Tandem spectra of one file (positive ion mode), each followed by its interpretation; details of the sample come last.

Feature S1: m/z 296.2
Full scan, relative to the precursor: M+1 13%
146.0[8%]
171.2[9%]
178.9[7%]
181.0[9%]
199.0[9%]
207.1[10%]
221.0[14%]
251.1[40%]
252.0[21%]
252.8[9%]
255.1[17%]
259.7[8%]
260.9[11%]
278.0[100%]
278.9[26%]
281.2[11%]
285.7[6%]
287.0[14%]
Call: Tentative composition C12H26NO7+. This spectrum alone may not be enough to confirm it. Elutes at 1551 s. Energy setting: 35.

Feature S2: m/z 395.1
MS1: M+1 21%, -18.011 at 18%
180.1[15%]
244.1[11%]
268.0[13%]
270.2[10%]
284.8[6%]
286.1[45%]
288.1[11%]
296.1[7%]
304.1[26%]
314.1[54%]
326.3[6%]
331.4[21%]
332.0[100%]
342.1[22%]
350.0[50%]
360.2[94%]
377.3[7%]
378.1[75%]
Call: Tentative composition C19H23O9+. This spectrum alone may not be enough to confirm it. Elutes at 1669 s. Energy setting: 35.

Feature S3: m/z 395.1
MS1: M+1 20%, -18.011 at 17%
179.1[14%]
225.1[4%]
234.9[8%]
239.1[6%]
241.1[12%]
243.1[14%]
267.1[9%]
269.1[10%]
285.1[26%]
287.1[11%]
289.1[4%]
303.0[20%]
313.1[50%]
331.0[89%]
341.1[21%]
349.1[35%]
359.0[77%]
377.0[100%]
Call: Tentative composition C19H23O9+. This spectrum alone may not be enough to confirm it. Elutes at 1681 s. Energy setting: 35.

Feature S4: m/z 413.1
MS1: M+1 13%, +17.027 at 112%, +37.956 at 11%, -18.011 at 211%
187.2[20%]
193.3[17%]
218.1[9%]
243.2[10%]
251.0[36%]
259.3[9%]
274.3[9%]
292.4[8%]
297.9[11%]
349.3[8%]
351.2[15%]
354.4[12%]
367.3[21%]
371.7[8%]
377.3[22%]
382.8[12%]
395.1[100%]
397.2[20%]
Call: Tentative composition C19H25O10+. This spectrum alone may not be enough to confirm it. Elutes at 1656 s. Energy setting: 35.

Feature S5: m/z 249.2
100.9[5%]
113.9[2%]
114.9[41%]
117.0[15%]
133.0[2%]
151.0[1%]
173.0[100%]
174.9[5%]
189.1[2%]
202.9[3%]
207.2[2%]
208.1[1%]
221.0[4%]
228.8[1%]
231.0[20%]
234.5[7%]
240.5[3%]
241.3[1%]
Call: Tentative composition C13H29O4+. This spectrum alone may not be enough to confirm it. Elutes at 1701 s. Energy setting: 35.

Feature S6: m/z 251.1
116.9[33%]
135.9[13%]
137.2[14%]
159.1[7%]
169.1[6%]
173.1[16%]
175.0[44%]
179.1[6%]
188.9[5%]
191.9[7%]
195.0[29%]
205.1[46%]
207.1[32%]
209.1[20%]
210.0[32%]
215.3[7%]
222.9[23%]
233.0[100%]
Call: Tentative composition C12H15N2O4+. This spectrum alone may not be enough to confirm it. Elutes at 1691 s. Energy setting: 35.

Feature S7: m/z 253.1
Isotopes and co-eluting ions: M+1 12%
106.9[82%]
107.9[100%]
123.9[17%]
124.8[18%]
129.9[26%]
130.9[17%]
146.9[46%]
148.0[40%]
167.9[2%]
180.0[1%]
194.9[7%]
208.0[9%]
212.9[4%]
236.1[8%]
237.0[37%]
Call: Tentative composition C12H17N2O4+. This spectrum alone may not be enough to confirm it. Elutes at 1665 s. Energy setting: 35.

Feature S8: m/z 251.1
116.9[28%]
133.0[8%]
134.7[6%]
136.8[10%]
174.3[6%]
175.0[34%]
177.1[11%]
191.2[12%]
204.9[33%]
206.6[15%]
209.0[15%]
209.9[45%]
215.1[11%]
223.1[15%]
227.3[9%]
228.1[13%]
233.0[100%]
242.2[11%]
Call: Tentative composition C12H15N2O4+. This spectrum alone may not be enough to confirm it. Elutes at 1695 s. Energy setting: 35.

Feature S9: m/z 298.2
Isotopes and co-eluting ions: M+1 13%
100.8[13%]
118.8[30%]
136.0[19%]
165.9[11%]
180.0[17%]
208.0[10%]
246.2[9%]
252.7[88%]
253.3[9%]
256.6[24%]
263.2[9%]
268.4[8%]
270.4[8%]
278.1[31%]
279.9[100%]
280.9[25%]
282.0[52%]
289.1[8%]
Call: Tentative composition C12H28NO7+. This spectrum alone may not be enough to confirm it. Elutes at 1569 s. Energy setting: 35.

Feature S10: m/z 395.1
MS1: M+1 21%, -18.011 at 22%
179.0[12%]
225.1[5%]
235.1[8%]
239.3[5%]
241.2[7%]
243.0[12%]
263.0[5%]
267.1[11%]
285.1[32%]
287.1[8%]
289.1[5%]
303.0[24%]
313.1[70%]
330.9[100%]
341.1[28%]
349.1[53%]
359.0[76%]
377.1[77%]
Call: Tentative composition C19H23O9+. This spectrum alone may not be enough to confirm it. Elutes at 1640 s. Energy setting: 35.

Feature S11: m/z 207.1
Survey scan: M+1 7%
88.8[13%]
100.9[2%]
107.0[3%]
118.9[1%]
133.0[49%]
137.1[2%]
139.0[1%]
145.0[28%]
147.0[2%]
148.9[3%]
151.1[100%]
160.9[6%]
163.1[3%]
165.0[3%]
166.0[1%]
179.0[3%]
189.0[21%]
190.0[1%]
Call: Tentative composition C11H15N2O2+. This spectrum alone may not be enough to confirm it. Elutes at 1747 s. Energy setting: 35.

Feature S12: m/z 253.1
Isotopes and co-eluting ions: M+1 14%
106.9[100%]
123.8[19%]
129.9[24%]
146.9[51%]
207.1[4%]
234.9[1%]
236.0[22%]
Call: Tentative composition C12H17N2O4+. This spectrum alone may not be enough to confirm it. Elutes at 1651 s. Energy setting: 35.

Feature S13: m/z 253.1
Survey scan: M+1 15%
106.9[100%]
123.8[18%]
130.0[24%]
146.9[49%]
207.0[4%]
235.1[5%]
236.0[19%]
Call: Tentative composition C12H17N2O4+. This spectrum alone may not be enough to confirm it. Elutes at 1617 s. Energy setting: 35.

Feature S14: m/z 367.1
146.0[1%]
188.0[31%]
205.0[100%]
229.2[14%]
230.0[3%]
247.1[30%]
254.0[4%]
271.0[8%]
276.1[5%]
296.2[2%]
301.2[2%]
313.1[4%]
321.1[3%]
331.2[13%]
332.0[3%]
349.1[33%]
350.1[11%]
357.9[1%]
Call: Tentative composition C17H23N2O7+. This spectrum alone may not be enough to confirm it. Confidence 0.82. Elutes at 1703 s. Energy setting: 35.

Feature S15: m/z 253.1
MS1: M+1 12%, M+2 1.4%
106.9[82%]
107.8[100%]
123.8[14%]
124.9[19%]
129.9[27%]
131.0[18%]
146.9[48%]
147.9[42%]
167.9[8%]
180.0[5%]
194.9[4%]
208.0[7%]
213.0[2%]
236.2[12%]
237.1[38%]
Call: Tentative composition C12H17N2O4+. This spectrum alone may not be enough to confirm it. Elutes at 1672 s. Energy setting: 35.

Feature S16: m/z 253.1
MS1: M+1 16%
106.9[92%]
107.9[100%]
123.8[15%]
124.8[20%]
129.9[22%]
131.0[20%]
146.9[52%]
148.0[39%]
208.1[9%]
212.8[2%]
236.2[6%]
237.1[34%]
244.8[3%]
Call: Tentative composition C12H17N2O4+. This spectrum alone may not be enough to confirm it. Elutes at 1633 s. Energy setting: 35.

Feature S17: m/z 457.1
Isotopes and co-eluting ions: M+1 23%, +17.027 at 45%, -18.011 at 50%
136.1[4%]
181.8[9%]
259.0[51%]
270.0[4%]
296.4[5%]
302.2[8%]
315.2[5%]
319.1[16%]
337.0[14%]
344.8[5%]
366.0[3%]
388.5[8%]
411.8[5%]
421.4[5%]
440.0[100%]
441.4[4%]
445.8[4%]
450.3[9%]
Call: Tentative composition C20H25O12+. This spectrum alone may not be enough to confirm it. Elutes at 1578 s. Energy setting: 35.

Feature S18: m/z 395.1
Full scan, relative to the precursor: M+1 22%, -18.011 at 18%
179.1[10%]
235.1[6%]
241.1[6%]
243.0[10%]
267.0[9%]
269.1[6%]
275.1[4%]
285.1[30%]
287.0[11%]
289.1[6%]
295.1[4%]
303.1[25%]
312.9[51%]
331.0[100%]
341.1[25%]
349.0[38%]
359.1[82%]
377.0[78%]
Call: Tentative composition C19H23O9+. This spectrum alone may not be enough to confirm it. Elutes at 1645 s. Energy setting: 35.

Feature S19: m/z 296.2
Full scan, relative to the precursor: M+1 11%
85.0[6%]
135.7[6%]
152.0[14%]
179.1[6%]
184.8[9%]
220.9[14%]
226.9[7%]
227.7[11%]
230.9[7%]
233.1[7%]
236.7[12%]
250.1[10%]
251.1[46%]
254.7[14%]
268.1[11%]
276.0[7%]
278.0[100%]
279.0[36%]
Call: Tentative composition C12H26NO7+. This spectrum alone may not be enough to confirm it. Elutes at 1555 s. Energy setting: 35.

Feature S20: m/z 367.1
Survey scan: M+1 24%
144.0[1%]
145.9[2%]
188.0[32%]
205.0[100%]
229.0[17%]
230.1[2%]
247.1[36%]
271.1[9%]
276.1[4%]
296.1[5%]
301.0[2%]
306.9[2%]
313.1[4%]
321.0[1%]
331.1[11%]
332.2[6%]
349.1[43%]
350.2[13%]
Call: Tentative composition C17H23N2O7+. This spectrum alone may not be enough to confirm it. Elutes at 1691 s. Energy setting: 35.

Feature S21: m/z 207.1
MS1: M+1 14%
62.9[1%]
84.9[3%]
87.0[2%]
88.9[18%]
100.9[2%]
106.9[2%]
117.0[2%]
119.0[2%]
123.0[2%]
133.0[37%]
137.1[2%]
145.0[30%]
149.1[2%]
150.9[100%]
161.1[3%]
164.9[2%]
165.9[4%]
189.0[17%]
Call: Tentative composition C11H15N2O2+. This spectrum alone may not be enough to confirm it. Elutes at 1744 s. Energy setting: 35.

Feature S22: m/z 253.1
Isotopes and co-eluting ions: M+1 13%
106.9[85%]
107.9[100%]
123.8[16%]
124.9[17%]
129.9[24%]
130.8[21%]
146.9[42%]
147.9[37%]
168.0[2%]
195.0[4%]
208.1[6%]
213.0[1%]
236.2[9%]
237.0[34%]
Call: Tentative composition C12H17N2O4+. This spectrum alone may not be enough to confirm it. Elutes at 1668 s. Energy setting: 35.

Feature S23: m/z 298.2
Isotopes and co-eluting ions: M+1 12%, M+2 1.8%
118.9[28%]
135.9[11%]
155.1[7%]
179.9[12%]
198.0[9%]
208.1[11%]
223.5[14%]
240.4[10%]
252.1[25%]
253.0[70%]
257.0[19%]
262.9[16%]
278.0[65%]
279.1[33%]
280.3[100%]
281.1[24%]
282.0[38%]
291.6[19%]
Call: Tentative composition C12H28NO7+. This spectrum alone may not be enough to confirm it. Elutes at 1566 s. Energy setting: 35.

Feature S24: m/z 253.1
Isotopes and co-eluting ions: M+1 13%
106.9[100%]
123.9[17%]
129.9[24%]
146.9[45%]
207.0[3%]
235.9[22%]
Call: Tentative composition C12H17N2O4+. This spectrum alone may not be enough to confirm it. Elutes at 1621 s. Energy setting: 35.

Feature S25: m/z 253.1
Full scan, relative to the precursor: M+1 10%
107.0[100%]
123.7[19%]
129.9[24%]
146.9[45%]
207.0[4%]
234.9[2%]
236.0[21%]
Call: Tentative composition C12H17N2O4+. This spectrum alone may not be enough to confirm it. Elutes at 1656 s. Energy setting: 35.

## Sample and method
Organisms in the study include: Daucus carota, Capsicum annuum, Malus pumila, Brassica oleracea var. italica
Mass spectrometer: LTQ-FT (Thermo Fisher Scientific)
This injection: organism: Cucurbita maxima; tissue: fruit; isolate: KDRI2022_SE62_KP014
Dataset: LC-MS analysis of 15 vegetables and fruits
